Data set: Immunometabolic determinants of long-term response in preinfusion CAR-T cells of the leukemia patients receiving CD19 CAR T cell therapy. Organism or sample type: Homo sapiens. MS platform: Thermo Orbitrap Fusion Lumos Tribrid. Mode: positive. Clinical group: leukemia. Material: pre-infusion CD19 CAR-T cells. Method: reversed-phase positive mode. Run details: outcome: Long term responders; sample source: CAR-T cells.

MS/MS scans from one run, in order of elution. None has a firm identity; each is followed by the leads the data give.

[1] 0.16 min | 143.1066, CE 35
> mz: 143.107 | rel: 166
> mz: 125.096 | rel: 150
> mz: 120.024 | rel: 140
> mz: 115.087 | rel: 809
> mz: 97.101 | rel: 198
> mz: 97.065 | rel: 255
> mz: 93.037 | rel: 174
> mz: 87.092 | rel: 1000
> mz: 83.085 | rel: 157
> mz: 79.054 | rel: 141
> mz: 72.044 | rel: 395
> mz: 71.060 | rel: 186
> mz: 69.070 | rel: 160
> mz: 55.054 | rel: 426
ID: C8H15O2+; most likely C8H14O2 as [M+H]+. No structure assigned. Much of the strong signal is not assigned to this ion. The spectrum may be mixed.

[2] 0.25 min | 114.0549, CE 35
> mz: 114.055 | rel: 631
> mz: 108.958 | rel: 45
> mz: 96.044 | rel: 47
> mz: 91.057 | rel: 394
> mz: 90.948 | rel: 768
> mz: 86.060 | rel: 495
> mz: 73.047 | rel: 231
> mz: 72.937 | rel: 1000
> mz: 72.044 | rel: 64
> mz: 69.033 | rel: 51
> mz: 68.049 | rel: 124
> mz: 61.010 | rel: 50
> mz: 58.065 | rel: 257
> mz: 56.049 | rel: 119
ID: The ion is C5H8NO2+. A better scan would help confirm this. The spectrum may be mixed.

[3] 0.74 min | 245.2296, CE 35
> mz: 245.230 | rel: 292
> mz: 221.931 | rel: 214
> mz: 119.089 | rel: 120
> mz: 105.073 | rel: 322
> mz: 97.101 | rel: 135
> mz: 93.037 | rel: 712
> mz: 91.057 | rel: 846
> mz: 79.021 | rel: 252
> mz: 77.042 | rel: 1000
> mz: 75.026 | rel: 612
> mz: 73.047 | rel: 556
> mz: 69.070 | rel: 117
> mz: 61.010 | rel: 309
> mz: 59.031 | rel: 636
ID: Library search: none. Formula: undetermined.

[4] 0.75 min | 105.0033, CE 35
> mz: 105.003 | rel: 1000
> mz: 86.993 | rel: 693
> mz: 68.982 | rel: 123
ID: Likely magnesium adduct ion: MgCH5O4+. Confidence 0.92.

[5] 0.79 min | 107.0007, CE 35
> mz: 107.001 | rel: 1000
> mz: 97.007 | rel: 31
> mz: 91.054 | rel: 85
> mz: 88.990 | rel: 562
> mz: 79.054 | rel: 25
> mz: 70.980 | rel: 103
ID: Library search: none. Formula: undetermined. Neutral losses: H2O to 88.990, 2 H2O to 70.980.

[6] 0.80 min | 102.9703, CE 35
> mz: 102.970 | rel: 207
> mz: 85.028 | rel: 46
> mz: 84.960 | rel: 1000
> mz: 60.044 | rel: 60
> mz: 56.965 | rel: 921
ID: Likely inorganic or metal-containing ion. A better scan would help confirm this. Confidence 0.78.

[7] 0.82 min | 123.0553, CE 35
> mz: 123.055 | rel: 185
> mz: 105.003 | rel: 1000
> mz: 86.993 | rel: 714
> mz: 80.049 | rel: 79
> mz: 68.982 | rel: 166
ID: The ion is C6H7N2O+. Much of the strong signal is not assigned to this ion.

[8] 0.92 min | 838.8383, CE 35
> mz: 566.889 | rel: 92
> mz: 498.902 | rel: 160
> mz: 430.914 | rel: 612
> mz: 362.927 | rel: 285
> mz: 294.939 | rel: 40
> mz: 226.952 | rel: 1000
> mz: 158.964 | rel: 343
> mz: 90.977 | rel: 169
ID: Likely salt cluster ion: C12H8O20F6Na11+. A better scan would help confirm this. Confidence 0.88.

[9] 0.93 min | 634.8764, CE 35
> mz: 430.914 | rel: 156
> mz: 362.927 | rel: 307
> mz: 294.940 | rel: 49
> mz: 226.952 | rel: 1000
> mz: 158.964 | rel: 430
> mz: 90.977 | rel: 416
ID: Likely inorganic or metal-containing ion. Confidence 0.80.

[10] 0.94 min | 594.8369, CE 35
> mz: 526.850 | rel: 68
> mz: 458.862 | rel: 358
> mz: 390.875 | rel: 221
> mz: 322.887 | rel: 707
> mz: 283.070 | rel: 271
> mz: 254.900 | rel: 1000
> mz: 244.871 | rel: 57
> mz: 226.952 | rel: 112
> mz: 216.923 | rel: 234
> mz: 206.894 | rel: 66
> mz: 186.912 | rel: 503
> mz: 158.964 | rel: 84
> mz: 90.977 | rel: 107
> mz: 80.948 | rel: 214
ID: Likely inorganic or metal-containing ion. Confidence 0.80.

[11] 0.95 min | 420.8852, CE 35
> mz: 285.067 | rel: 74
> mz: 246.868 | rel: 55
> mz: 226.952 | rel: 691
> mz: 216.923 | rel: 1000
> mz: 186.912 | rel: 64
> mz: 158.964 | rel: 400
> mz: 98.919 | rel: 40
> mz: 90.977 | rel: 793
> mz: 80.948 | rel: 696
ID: Likely inorganic or metal-containing ion. Confidence 0.80.

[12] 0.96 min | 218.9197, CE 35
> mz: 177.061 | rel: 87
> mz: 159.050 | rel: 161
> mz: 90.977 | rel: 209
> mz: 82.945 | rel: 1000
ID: Tentative composition C3HCl2F3NaO2+. Confidence 0.58.
Possible structures for C3HCl2F3O2 [M+Na]+ (probability): 0.36 dichloromethyl 2,2,2-trifluoroacetate, O=C(OC(Cl)Cl)C(F)(F)F; 0.64 none of these
Fragment ions: 82.945 CHCl2+

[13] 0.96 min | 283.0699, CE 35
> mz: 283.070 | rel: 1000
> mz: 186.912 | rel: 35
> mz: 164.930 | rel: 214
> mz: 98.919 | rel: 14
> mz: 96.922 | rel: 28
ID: Likely inorganic or metal-containing ion. Confidence 0.80.

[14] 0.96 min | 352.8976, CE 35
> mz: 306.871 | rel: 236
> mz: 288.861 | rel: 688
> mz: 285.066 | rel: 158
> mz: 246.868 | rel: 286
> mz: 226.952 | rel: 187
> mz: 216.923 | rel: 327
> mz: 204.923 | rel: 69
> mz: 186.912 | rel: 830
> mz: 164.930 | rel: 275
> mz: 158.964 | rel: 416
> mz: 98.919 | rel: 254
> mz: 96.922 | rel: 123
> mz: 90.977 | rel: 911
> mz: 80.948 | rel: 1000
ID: Likely inorganic or metal-containing ion. Confidence 0.80.

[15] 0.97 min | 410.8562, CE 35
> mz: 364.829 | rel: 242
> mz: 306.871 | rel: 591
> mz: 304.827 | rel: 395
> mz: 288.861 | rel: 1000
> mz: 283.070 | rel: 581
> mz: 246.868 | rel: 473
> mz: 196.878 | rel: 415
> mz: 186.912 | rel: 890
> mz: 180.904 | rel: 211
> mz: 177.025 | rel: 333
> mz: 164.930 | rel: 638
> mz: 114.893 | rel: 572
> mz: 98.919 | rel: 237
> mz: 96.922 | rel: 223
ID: Likely inorganic or metal-containing ion. Confidence 0.80.

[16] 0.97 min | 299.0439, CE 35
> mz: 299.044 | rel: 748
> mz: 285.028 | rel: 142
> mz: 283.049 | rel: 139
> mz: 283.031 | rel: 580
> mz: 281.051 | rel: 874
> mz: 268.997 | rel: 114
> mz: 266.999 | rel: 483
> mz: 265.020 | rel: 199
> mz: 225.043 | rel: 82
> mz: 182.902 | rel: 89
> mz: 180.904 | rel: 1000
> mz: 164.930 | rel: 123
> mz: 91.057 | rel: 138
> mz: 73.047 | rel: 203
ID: The ion is C8H17KN2NaO4S+. Another ion of the same compound would help confirm this. Much of the strong signal is not assigned to this ion.

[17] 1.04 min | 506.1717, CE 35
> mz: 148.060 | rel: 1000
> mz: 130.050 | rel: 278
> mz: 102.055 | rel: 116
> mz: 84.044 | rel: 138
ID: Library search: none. Ranked ion formulas (unconfirmed): C17H32NO16+ (score 0.86, explains 100%). Small ions: 148.060 C5H10NO4+, 130.050 C5H8NO3+, 102.055 C4H8NO2+, 84.044 C4H6NO+.

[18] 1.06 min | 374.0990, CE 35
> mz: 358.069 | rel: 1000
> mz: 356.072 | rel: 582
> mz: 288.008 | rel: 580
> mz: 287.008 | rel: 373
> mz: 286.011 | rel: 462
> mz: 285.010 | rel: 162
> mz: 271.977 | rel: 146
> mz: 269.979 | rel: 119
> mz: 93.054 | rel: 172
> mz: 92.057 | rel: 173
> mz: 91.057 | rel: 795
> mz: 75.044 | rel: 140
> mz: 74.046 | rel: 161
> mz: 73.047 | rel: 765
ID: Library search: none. Formula: undetermined. Small ions: 93.054 C3H9O3+, 75.044 C3H7O2+.

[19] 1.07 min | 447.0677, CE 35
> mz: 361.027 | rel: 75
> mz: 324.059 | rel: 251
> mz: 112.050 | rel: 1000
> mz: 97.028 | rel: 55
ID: [M+H]+ of C11H20N4O11P2; probably Cdp-ethanolamine, NCCOP(=O)(O)OP(=O)(O)OCC1OC(n2ccc(N)nc2=O)C(O)C1O or a near isomer. Confidence 0.80.
Possible structures for C11H20N4O11P2 [M+H]+ (probability): 0.12 Cdp-ethanolamine, NCCOP(=O)(O)OP(=O)(O)OCC1OC(n2ccc(N)nc2=O)C(O)C1O; 0.88 none of these
Fragment ions: 97.028 C5H5O2+; 112.050 C4H6N3O+; 324.059 C9H15N3O8P+

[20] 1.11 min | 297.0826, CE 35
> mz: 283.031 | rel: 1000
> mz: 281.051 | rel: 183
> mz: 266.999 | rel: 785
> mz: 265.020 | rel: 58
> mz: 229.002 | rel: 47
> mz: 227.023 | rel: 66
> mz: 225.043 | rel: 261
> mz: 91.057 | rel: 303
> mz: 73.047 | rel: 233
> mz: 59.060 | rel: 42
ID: Likely siloxane background ion. Confidence 0.95.

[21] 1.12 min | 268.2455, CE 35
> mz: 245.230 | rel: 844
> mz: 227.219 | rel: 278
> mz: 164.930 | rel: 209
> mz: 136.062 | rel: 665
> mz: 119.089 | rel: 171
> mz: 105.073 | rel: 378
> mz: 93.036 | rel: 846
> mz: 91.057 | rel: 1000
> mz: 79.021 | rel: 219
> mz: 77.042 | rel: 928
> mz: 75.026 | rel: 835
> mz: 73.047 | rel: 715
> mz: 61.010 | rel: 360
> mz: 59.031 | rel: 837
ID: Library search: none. Formula: undetermined.

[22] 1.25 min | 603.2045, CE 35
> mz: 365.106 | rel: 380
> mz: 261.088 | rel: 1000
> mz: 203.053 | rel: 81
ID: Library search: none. Ranked ion formulas (unconfirmed): C28H36NaO13+ (score 0.25, explains 91%).

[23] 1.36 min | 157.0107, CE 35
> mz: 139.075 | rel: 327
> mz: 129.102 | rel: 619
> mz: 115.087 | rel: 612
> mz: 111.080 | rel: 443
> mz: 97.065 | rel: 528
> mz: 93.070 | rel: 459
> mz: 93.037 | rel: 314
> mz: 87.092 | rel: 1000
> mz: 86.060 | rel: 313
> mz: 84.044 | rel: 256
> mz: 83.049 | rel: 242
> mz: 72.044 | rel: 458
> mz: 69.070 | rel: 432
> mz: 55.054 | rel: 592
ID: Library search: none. Formula: undetermined.

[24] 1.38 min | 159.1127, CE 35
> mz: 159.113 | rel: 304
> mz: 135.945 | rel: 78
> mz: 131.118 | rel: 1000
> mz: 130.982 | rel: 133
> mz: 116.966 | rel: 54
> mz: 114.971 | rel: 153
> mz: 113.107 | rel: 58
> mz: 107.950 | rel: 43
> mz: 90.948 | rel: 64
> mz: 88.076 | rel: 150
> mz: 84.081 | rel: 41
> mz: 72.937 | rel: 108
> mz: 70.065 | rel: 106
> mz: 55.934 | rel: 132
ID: Tentatively 4-(2-hydroxyethyl)piperazine-1-carbaldehyde, O=CN1CCN(CCO)CC1 or a related isomer (C7H14N2O2, [M+H]+). Confidence 0.52.
Possible structures for C7H14N2O2 [M+H]+ (probability): 0.41 4-(2-hydroxyethyl)piperazine-1-carbaldehyde, O=CN1CCN(CCO)CC1; 0.03 2-(2-hydroxyethyl)piperazine-1-carbaldehyde, O=CN1CCNCC1CCO; 0.56 none of these
Fragment ions: 70.065 C4H8N+; 84.081 C5H10N+; 88.076 C4H10NO+; 113.107 C6H13N2+; 131.118 C6H15N2O+; 159.113 C7H15N2O2+ (precursor)

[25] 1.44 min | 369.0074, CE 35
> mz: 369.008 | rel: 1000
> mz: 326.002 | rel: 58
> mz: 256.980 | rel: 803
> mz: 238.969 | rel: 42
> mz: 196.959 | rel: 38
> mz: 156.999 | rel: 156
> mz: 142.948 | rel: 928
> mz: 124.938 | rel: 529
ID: Likely inorganic or metal-containing ion. Confidence 0.80.

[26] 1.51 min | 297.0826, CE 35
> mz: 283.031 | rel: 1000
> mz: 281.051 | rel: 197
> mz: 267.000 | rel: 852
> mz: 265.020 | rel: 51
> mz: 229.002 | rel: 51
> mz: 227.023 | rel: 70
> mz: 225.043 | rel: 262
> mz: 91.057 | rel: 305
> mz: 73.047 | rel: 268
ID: Likely siloxane background ion. Confidence 0.95.

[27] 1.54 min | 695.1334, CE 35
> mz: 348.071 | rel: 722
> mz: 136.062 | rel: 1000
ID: The ion is C20H29N10O14P2+. Class: Purine nucleotides. Confidence 0.99.
Fragment ions: 136.062 C5H6N5+

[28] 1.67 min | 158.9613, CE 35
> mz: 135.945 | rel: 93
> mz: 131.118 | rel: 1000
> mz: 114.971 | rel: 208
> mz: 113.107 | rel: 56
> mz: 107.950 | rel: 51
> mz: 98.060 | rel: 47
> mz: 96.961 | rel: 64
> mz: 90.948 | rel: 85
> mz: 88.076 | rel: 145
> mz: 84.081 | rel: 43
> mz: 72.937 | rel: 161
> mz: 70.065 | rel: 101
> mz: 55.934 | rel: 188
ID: Likely iron adduct ion: FeC3H5NO3+. Confidence 0.97. The spectrum may be mixed.

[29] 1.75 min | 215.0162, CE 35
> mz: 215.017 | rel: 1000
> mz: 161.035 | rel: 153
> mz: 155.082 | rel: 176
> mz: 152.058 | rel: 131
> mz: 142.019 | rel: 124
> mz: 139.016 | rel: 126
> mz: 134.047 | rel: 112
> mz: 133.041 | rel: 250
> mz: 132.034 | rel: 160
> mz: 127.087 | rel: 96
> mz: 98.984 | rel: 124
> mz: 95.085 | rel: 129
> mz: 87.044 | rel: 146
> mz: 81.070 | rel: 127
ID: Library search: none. Formula: undetermined. Small ions: 87.044 C4H7O2+.
